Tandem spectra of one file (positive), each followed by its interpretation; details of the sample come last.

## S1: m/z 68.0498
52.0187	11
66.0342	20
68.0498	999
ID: Likely formula C4H5N ([M+H]+, ion C4H6N+). Elutes at 353 s.

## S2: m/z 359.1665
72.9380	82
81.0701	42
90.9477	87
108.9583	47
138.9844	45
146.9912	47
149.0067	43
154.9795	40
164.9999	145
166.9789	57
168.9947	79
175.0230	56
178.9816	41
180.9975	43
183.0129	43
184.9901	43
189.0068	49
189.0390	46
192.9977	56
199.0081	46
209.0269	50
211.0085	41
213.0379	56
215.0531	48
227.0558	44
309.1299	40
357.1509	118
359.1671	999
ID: Probably not a sample metabolite as such: iron adduct ion, FeC17H34NOCl+. Elutes at 341 s.

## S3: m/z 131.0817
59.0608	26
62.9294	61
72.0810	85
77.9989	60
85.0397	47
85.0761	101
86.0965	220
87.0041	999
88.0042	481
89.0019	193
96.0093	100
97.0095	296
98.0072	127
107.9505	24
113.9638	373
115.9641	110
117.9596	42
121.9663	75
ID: Tentative composition C5H11N2O2+. Another ion of the same compound would help confirm this. Much of the strong signal is not assigned to this ion. Elutes at 343 s.

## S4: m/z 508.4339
57.0704	135	C4H9+
59.0611	24
69.0702	161	C5H9+
71.0858	146	C5H11+
73.0288	165	C3H5O2+
83.0857	109	C6H11+
85.0767	37
85.1021	77	C6H13+
89.0597	319
95.0862	35
97.1022	65	C7H13+
104.1078	37
133.0862	170
149.0983	94
163.1129	23
165.0911	999	C10H13O2+
166.0966	68
177.1151	66
184.0756	63
191.1083	56
203.1085	31
205.1228	132	C13H17O2+
219.1409	24
283.1745	116
399.3243	23
427.3574	440	C29H47O2+ loss of C2H11NO2
428.3604	192
492.4168	25
ID: Likely formula C31H54O4 ([M+NH4]+, ion C31H58NO4+). Elutes at 348 s.

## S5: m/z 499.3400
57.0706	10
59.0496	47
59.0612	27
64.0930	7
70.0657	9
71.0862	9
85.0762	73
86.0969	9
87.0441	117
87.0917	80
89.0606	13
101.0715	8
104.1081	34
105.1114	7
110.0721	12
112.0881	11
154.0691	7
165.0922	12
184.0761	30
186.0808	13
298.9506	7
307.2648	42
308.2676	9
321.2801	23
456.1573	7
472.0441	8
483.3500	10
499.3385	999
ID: The ion is C29H48NaO5+. Another ion of the same compound would help confirm this. Elutes at 342 s.

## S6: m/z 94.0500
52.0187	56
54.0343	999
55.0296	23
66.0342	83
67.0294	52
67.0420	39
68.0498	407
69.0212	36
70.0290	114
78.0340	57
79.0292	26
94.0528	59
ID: Not annotated. Elutes at 348 s.

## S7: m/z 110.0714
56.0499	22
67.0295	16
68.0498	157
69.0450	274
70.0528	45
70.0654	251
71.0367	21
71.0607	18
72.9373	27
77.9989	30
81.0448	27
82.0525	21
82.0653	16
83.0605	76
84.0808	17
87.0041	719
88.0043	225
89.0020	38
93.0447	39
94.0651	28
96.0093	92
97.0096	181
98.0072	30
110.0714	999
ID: The ion is C5H8N3+. A better scan would help confirm this. Elutes at 345 s.

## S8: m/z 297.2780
55.0547	324	C4H7+
57.0704	692	C4H9+
67.0546	375	C5H7+
69.0702	999	C5H9+
71.0858	547	C5H11+
81.0700	740	C6H9+
83.0856	942	C6H11+
85.1013	354	C6H13+
93.0699	438	C7H9+
95.0855	901	C7H11+
97.0649	345	C6H9O+
97.1012	854	C7H13+
107.0856	456	C8H11+
109.1013	564	C8H13+
111.0806	254	C7H11O+
111.1170	429	C8H15+
121.1014	806	C9H13+
123.1169	265	C9H15+
125.0963	222	C8H13O+
135.1171	976	C10H15+
139.1120	193	C9H15O+
149.1326	682	C11H17+
163.1482	401	C12H19+
177.1641	262
191.1797	194
247.2418	951	C18H31+ loss of CH6O2
248.2452	234
265.2523	605	C18H33O+ loss of CH4O
ID: A weak lead: FA 18:1 methyl ester, C19H36O2, [M+H]+. Elutes at 345 s.

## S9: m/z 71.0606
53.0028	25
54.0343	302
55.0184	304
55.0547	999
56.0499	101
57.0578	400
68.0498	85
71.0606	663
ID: Likely formula C3H6N2 ([M+H]+, ion C3H7N2+). Elutes at 349 s.

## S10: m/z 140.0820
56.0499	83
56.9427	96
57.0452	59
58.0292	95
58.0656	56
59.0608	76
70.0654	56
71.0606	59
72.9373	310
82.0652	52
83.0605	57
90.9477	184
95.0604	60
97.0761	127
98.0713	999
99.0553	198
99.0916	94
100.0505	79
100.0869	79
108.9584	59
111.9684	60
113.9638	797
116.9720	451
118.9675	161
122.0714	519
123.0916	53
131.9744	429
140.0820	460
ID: Likely formula C6H9N3O ([M+H]+, ion C6H10N3O+). Elutes at 339 s.

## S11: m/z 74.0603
56.0500	442	C3H6N+ loss of H2O
57.0340	39	C3H5O+ loss of NH3
57.0451	20
57.0533	19
58.0291	22	C2H4NO+ loss of CH4
59.0370	13
74.0603	999	precursor
ID: Likely formula C3H7NO ([M+H]+, ion C3H8NO+). Elutes at 344 s.
Structure candidates for C3H7NO [M+H]+, most likely first: Aminoacetone, CC(=O)CN 42%; Acetone oxime, CC(C)=NO 6%; N-Methylacetamide, CNC(C)=O 3%; 3-Aminopropanal, NCCC=O 3%; none of these 46%

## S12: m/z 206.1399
83.0605	329	C4H7N2+
95.0603	225	C5H7N2+
97.0762	211	C5H9N2+
109.0762	203	C6H9N2+ loss of C4H7N3
110.0715	214	C5H8N3+ loss of C5H8N2
111.0917	186	C6H11N2+ loss of C4H5N3
112.0871	209	C5H10N3+ loss of C5H6N2
113.9639	273
115.9642	571
122.0715	464	C6H8N3+ loss of C4H8N2
123.0802	200	C6H9N3+•
123.0917	211	C7H11N2+ loss of C3H5N3
124.0872	446	C6H10N3+ loss of C4H6N2
131.9745	186
133.9747	274
137.0825	518	C6H9N4+ loss of C4H7N
148.0870	433	C8H10N3+ loss of C2H6N2
150.0664	206
161.0824	339	C8H9N4+ loss of C2H7N
163.0976	418	C8H11N4+ loss of C2H5N
164.0954	410
165.1135	999	C8H13N4+ loss of C2H3N
166.0991	237
166.1110	213
179.0931	287
188.1062	384	C10H12N4+•
189.1135	209	C10H13N4+ loss of NH3
206.1434	391
ID: Tentative composition C10H16N5+. Elutes at 346 s.

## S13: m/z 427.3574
55.0547	40
57.0704	48	C4H9+
69.0702	246	C5H9+
71.0858	35
81.0700	52	C6H9+
83.0856	107	C6H11+
95.0855	55	C7H11+
97.1012	64	C7H13+
109.1013	43	C8H13+
111.1170	41	C8H15+
123.1170	27
149.0963	74	C10H13O+
163.1118	67	C11H15O+
165.0912	999	C10H13O2+
166.0945	132
175.1117	27
177.0913	60	C11H13O2+
191.1069	59	C12H15O2+
203.1069	45	C13H15O2+
205.1226	110	C13H17O2+
219.1380	28
ID: Likely formula C29H46O2 ([M+H]+, ion C29H47O2+). Likely class: Prenol lipids. Elutes at 348 s.
Structure candidates for C29H46O2 [M+H]+, most likely first: CC(C)=CCCC(C)=CCCC(C)CCCC1(C)CCc2c(C)c(O)c(C)c(C)c2O1 49%; none of these 51%

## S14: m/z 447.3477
57.0706	47	C4H9+
58.0658	36
59.0610	46
67.0548	31
69.0706	49	C5H9+
71.0862	39
81.0704	50	C6H9+
83.0861	45	C6H11+
85.0766	39
93.0707	43	C7H9+
95.0862	45	C7H11+
109.1021	35
113.0009	47
123.1180	37
136.0772	45
149.0963	350	C10H13O+
150.1003	31
151.0764	33
165.0554	30
165.0910	999	C10H13O2+
166.0945	655
167.0994	86
169.0281	89
182.0827	42
218.1562	39
337.2769	32
428.3714	30
447.3540	93
ID: Tentative composition C28H47O4+. Elutes at 342 s.
Structure candidates for C28H46O4 [M+H]+, most likely first: Cc1c(C)c2c(c(C)c1OCCCC(=O)O)CCC(C)(CCCC(C)CCCC(C)C)O2 7%; CCC(Oc1c(C)c(C)c2c(c1C)CCC(C)(CCCC(C)CCCC(C)C)O2)C(=O)O 4%; Cc1c(C)c2c(c(C)c1O)CCC(C)(CCC(C)CCCC(C)CCCC(C)C(=O)O)O2 (in silico) 3%; none of these 86%

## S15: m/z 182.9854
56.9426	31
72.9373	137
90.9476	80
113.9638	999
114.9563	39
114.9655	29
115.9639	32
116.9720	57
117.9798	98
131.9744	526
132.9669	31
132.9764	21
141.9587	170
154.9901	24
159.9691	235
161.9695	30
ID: Reads as inorganic or metal-containing ion. Elutes at 340 s.

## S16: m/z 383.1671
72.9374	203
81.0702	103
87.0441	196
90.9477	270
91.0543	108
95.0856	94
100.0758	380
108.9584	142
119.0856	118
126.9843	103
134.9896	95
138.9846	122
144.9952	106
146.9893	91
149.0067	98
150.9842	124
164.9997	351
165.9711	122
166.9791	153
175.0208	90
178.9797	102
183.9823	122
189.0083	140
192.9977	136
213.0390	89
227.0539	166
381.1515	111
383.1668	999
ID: Probably not a sample metabolite as such: iron adduct ion, FeC14H35N2O4S+. Elutes at 339 s.

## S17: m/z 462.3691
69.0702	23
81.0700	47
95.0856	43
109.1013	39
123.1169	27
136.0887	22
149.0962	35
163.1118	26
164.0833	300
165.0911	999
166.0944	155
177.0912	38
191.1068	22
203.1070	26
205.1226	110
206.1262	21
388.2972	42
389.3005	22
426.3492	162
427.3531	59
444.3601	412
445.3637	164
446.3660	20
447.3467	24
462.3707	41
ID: Likely formula C29H48O4 ([M+H]+, ion C29H49O4+). What was isolated is the M+1 isotope of that ion. Elutes at 343 s.

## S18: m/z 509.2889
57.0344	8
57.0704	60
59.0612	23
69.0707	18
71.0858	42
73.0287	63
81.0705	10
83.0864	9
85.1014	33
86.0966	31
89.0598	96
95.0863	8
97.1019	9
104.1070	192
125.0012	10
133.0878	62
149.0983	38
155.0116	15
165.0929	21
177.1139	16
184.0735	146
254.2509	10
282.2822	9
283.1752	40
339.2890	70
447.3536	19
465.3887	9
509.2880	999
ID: Small ions: 104.1070 C5H14NO+, 89.0598 C4H9O2+, 86.0966 C5H12N+, 85.1014 C6H13+, 81.0705 C6H9+, 73.0287 C3H5O2+, 71.0858 C5H11+, 69.0707 C5H9+, 59.0612 C2H7N2+, 57.0704 C4H9+. Possible markers: 104.1070 (choline), 89.0598 (polyethylene glycol unit). Elutes at 339 s.

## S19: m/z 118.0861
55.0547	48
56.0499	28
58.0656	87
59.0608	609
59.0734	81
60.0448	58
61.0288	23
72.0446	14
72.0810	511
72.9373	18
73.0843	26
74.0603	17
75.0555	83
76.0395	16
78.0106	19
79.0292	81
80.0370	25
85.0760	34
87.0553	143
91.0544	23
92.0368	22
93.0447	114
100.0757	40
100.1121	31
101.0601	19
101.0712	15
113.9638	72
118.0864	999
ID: The ion is C5H12NO2+. Elutes at 341 s.

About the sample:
Organism: Mus musculus
MS platform: Q Exactive
Treatment: intermittent hypoxia and hypercapnia
Method: RPLC positive mode Q Exactive
Genotype: Ldlr knockout
Medium: high-fat diet
Material: feces
Health: obstructive sleep apnea model
Time: age 15.5 weeks
Project: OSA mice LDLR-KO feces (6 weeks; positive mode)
